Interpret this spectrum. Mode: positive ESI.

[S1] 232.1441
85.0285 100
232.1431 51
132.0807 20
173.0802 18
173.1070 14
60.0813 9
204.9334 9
Fragments with one fitting formula: 173.1070 C11H13N2+, 132.0807 C9H10N+. Eluted at 0.9 min.

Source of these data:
Source given for the study: environmental samples
Acquired on: Q Exactive
Preparation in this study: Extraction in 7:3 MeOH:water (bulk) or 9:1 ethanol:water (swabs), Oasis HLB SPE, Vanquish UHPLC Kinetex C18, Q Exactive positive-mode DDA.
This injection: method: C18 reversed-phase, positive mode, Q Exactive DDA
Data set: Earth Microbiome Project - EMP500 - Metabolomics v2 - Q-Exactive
